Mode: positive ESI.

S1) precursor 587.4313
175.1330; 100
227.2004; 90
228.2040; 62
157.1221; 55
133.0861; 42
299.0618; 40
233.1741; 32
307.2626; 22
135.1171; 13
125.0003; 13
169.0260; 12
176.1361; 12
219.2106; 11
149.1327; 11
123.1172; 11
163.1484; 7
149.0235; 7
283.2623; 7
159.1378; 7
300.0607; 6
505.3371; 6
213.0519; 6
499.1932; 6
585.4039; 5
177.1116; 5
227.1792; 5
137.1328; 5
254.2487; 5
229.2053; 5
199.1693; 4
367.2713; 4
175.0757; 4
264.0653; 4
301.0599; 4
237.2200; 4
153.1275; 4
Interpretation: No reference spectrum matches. No confident formula. Low-mass fragments fit 163.1484 C12H19+, 149.1327 C11H17+, 135.1171 C10H15+, 123.1172 C9H15+. Elutes at 2144 s.

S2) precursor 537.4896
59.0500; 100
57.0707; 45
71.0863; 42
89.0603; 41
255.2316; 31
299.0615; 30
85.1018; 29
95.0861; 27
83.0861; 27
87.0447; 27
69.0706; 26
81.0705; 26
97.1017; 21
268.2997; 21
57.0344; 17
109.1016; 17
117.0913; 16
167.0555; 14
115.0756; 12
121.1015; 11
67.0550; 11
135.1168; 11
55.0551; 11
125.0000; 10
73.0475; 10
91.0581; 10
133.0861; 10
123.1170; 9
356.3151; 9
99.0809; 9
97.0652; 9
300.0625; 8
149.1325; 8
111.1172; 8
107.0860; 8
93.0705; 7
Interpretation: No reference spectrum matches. No confident formula. Low-mass fragments fit 149.1325 C11H17+, 135.1168 C10H15+, 123.1170 C9H15+, 121.1015 C9H13+, 117.0913 C6H13O2+, 115.0756 C6H11O2+, 111.1172 C8H15+, 109.1016 C8H13+, 107.0860 C8H11+, 99.0809 C6H11O+, 97.1017 C7H13+, 97.0652 C6H9O+, 95.0861 C7H11+, 93.0705 C7H9+, 89.0603 C4H9O2+, 87.0447 C4H7O2+, 85.1018 C6H13+, 83.0861 C6H11+, 81.0705 C6H9+, 71.0863 C5H11+, 69.0706 C5H9+, 67.0550 C5H7+, 59.0500 C3H7O+, 57.0707 C4H9+, 57.0344 C3H5O+, 55.0551 C4H7+. Possible markers: 89.0603 (polyethylene glycol unit). Elutes at 2143 s.

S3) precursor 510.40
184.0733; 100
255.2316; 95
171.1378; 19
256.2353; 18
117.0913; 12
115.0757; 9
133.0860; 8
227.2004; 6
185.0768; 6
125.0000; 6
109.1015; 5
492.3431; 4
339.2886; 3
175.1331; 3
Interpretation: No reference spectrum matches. No confident formula. Low-mass fragments fit 117.0913 C6H13O2+, 115.0757 C6H11O2+, 109.1015 C8H13+. Elutes at 2141 s.

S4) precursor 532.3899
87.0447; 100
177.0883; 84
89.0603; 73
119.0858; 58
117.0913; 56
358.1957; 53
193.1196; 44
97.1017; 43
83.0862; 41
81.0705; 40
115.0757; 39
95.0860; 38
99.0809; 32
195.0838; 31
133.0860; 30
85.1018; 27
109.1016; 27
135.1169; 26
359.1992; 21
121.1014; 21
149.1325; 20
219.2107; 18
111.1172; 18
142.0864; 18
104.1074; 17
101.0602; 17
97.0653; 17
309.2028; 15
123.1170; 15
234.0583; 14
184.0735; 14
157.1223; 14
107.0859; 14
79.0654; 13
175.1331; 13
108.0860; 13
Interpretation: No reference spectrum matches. No confident formula. Low-mass fragments fit 149.1325 C11H17+, 135.1169 C10H15+, 123.1170 C9H15+, 121.1014 C9H13+, 119.0858 C9H11+, 117.0913 C6H13O2+, 115.0757 C6H11O2+, 111.1172 C8H15+, 109.1016 C8H13+, 107.0859 C8H11+, 104.1074 C5H14NO+, 101.0602 C5H9O2+, 99.0809 C6H11O+, 97.1017 C7H13+, 97.0653 C6H9O+, 95.0860 C7H11+, 89.0603 C4H9O2+, 87.0447 C4H7O2+, 85.1018 C6H13+, 83.0862 C6H11+, 81.0705 C6H9+. Possible markers: 104.1074 (choline), 89.0603 (polyethylene glycol unit). Elutes at 2147 s.

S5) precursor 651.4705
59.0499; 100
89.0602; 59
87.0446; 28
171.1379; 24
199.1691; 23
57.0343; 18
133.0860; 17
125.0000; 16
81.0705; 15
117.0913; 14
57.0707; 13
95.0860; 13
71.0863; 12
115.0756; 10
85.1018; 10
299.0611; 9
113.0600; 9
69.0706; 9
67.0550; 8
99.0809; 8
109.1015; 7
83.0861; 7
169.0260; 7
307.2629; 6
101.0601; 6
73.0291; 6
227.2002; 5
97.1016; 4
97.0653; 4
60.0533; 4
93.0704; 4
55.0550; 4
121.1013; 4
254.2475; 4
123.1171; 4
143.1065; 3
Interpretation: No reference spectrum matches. No confident formula. Low-mass fragments fit 117.0913 C6H13O2+, 115.0756 C6H11O2+, 113.0600 C6H9O2+, 109.1015 C8H13+, 101.0601 C5H9O2+, 99.0809 C6H11O+, 95.0860 C7H11+, 89.0602 C4H9O2+, 87.0446 C4H7O2+, 85.1018 C6H13+, 83.0861 C6H11+, 81.0705 C6H9+, 73.0291 C3H5O2+, 71.0863 C5H11+, 69.0706 C5H9+, 67.0550 C5H7+, 59.0499 C3H7O+, 57.0707 C4H9+, 57.0343 C3H5O+. Possible markers: 89.0602 (polyethylene glycol unit). Elutes at 2140 s.

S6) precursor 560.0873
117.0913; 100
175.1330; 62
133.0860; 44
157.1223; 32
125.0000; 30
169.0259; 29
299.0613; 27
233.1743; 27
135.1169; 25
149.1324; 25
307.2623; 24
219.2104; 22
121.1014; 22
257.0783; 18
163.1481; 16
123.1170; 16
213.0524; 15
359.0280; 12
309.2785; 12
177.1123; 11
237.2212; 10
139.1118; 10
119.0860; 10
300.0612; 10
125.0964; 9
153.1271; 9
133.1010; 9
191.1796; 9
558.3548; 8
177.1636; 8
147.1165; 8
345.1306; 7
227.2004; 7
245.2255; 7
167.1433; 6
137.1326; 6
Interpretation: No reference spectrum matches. No confident formula. Low-mass fragments fit 149.1324 C11H17+, 137.1326 C10H17+, 135.1169 C10H15+, 125.0964 C8H13O+, 123.1170 C9H15+, 121.1014 C9H13+, 119.0860 C9H11+, 117.0913 C6H13O2+. Elutes at 2144 s.

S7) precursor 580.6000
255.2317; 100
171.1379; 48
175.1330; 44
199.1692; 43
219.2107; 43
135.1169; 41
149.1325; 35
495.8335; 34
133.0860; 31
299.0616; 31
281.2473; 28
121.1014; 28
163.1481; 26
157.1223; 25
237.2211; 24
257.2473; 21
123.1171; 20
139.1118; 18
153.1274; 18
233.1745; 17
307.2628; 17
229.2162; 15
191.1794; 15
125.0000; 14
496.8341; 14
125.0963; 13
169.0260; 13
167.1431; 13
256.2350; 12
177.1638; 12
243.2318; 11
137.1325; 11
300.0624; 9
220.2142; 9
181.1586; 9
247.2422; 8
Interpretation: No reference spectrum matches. No confident formula. Low-mass fragments fit 149.1325 C11H17+, 137.1325 C10H17+, 135.1169 C10H15+, 123.1171 C9H15+, 121.1014 C9H13+. Elutes at 2146 s.

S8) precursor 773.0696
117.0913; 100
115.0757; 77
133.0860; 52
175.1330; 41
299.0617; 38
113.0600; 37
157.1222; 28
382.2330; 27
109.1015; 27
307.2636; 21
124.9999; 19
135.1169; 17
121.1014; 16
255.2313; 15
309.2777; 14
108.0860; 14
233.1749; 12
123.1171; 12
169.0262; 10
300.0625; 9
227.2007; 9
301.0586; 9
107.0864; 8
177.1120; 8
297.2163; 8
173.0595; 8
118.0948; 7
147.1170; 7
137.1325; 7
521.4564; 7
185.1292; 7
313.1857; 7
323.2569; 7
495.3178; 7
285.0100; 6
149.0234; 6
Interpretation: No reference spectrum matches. No confident formula. Low-mass fragments fit 147.1170 C11H15+, 137.1325 C10H17+, 135.1169 C10H15+, 123.1171 C9H15+, 121.1014 C9H13+, 117.0913 C6H13O2+, 115.0757 C6H11O2+, 113.0600 C6H9O2+, 109.1015 C8H13+, 107.0864 C8H11+. Elutes at 2145 s.

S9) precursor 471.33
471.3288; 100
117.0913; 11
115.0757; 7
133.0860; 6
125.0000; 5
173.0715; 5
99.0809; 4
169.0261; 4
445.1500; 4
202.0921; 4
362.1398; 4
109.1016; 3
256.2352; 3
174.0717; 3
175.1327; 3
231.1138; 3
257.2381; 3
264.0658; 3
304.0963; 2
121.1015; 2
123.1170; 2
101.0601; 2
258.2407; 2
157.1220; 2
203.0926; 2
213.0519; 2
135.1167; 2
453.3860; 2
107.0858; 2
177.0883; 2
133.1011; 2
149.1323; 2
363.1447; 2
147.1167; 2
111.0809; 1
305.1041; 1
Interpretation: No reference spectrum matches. No confident formula. Low-mass fragments fit 123.1170 C9H15+, 121.1015 C9H13+, 117.0913 C6H13O2+, 115.0757 C6H11O2+, 111.0809 C7H11O+, 109.1016 C8H13+, 107.0858 C8H11+, 101.0601 C5H9O2+, 99.0809 C6H11O+. Elutes at 2144 s.

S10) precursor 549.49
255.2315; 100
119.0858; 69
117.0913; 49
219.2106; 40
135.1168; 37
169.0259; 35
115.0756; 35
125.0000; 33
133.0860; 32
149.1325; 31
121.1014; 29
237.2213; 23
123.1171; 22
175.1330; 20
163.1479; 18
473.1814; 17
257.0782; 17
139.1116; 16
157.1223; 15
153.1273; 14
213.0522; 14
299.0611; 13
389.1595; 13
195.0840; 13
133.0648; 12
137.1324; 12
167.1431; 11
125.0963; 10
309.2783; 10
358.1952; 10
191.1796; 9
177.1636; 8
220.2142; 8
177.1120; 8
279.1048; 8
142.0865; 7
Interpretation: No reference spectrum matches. No confident formula. Low-mass fragments fit 149.1325 C11H17+, 137.1324 C10H17+, 135.1168 C10H15+, 123.1171 C9H15+, 121.1014 C9H13+, 119.0858 C9H11+, 117.0913 C6H13O2+, 115.0756 C6H11O2+. Elutes at 2143 s.

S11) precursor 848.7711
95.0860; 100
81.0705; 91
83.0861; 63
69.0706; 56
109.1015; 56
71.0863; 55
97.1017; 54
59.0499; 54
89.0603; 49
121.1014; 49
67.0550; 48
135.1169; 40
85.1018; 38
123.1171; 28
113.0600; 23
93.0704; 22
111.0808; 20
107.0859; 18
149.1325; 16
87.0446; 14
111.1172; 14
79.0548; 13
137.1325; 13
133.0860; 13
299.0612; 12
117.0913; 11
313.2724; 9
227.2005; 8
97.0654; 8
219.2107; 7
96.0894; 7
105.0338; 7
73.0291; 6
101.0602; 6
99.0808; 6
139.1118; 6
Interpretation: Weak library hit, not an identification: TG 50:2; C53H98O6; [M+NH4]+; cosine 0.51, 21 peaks. No confident formula. Low-mass fragments fit 149.1325 C11H17+, 137.1325 C10H17+, 135.1169 C10H15+, 123.1171 C9H15+, 121.1014 C9H13+, 117.0913 C6H13O2+, 113.0600 C6H9O2+, 111.1172 C8H15+, 111.0808 C7H11O+, 109.1015 C8H13+, 107.0859 C8H11+, 101.0602 C5H9O2+, 99.0808 C6H11O+, 97.1017 C7H13+, 97.0654 C6H9O+, 95.0860 C7H11+, 93.0704 C7H9+, 89.0603 C4H9O2+, 87.0446 C4H7O2+, 85.1018 C6H13+, 83.0861 C6H11+, 81.0705 C6H9+, 79.0548 C6H7+, 73.0291 C3H5O2+, 71.0863 C5H11+, 69.0706 C5H9+, 67.0550 C5H7+, 59.0499 C3H7O+. Possible markers: 89.0603 (polyethylene glycol unit). Elutes at 2146 s.

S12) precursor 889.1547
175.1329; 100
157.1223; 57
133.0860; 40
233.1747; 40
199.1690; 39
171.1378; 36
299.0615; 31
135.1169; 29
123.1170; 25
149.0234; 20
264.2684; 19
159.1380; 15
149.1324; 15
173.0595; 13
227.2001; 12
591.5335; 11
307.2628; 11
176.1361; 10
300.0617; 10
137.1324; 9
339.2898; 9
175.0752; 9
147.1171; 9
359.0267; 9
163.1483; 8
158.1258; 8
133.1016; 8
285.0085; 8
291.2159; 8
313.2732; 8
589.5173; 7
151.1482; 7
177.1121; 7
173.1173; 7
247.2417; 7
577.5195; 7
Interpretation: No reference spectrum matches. No confident formula. Low-mass fragments fit 163.1483 C12H19+, 151.1482 C11H19+, 147.1171 C11H15+, 137.1324 C10H17+, 135.1169 C10H15+, 123.1170 C9H15+. Elutes at 2140 s.

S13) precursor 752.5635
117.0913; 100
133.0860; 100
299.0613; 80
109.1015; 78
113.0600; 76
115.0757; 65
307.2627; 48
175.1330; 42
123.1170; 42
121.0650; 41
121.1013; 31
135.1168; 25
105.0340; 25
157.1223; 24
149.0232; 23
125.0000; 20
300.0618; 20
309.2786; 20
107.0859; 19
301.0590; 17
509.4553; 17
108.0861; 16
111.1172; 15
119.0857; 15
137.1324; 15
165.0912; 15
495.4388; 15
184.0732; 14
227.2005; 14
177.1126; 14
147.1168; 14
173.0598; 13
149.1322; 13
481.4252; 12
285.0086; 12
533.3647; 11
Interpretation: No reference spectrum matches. No confident formula. Low-mass fragments fit 137.1324 C10H17+, 135.1168 C10H15+, 123.1170 C9H15+, 121.1013 C9H13+, 121.0650 C8H9O+, 119.0857 C9H11+, 117.0913 C6H13O2+, 115.0757 C6H11O2+, 113.0600 C6H9O2+, 111.1172 C8H15+, 109.1015 C8H13+, 107.0859 C8H11+. Elutes at 2144 s.

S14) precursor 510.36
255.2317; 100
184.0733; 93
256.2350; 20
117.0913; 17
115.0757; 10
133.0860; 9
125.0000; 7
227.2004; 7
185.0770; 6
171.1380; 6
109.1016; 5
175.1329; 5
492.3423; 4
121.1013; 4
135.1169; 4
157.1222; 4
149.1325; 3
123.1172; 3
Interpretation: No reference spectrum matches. No confident formula. Low-mass fragments fit 117.0913 C6H13O2+, 115.0757 C6H11O2+, 109.1016 C8H13+. Elutes at 2147 s.

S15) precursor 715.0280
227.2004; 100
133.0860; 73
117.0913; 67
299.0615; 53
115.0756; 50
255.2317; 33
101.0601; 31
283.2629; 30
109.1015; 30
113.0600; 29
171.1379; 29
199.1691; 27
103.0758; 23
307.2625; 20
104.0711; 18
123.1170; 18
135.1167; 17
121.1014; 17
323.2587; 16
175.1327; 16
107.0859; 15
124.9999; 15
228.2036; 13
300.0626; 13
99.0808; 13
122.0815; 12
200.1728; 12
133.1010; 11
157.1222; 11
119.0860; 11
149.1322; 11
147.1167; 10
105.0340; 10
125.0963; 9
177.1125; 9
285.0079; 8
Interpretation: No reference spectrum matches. No confident formula. Low-mass fragments fit 135.1167 C10H15+, 123.1170 C9H15+, 122.0815 C4H12NO3+, 121.1014 C9H13+, 119.0860 C9H11+, 117.0913 C6H13O2+, 115.0756 C6H11O2+, 113.0600 C6H9O2+, 109.1015 C8H13+, 107.0859 C8H11+, 104.0711 C4H10NO2+, 103.0758 C5H11O2+, 101.0601 C5H9O2+, 99.0808 C6H11O+. Elutes at 2141 s.

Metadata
Source: Theonella swinhoei
MS platform: Q Exactive
Study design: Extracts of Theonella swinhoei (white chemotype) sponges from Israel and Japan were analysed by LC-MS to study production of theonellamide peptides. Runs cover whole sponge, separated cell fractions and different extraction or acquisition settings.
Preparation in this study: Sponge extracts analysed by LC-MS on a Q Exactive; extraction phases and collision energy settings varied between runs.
Dataset: Theonella swinhoei (white chemotype)
Repository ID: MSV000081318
